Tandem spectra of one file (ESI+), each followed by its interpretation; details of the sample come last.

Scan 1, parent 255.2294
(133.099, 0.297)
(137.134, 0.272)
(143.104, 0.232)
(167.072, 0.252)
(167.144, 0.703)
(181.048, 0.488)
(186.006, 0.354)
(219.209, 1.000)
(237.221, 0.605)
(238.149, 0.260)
Ion formula C16H31O2+; adduct and structure open. A better scan would help confirm this. It comes off at 231 s.

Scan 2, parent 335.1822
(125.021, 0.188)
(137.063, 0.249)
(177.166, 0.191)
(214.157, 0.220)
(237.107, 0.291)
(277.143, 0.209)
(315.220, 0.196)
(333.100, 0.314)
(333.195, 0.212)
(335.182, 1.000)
Tentative composition C17H28NaO5+. A better scan would help confirm this. It comes off at 233 s.

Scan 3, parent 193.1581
(107.963, 0.131)
(109.098, 0.124)
(123.117, 0.167) C9H15+ (C4H6O lost)
(135.119, 0.148)
(136.139, 0.146)
(175.148, 0.491) C13H19+ (H2O lost)
(176.157, 0.167)
(193.158, 1.000) C13H21O+ precursor
C13H21O+; most likely C13H20O as [M+H]+. No structure assigned. (p = 0.80). It comes off at 234 s.
Possible structures for C13H20O [M+H]+ (probability): 0.26 5-(1,3-dimethylcyclohex-3-en-1-yl)pent-4-en-2-one, CC(=O)CC=CC1(C)CCC=C(C)C1; 0.17 1-(2,6,6-trimethylcyclohex-3-en-1-yl)but-2-en-1-one, CC=CC(=O)C1C(C)C=CCC1(C)C; 0.15 1-[(1R)-2,6,6-trimethylcyclohex-2-en-1-yl]but-2-en-1-one, CC=CC(=O)C1C(C)=CCCC1(C)C; 0.08 Cycloionone, CC1=CC=C2C(C)(C)CCCC2(C)O1; 0.34 other

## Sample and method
Organism: Homo sapiens
MS platform: maXis
Study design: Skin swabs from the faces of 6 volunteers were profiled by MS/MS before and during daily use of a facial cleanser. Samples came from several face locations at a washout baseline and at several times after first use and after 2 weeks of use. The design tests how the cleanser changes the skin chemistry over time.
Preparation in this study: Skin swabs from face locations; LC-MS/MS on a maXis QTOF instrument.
Time: day 1, 24 hours after first use
Material: facial skin swab
Treatment: Colgate facial cleanser
Project: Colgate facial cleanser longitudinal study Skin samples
Tags: Facial cleanser, skin, temporal
Repository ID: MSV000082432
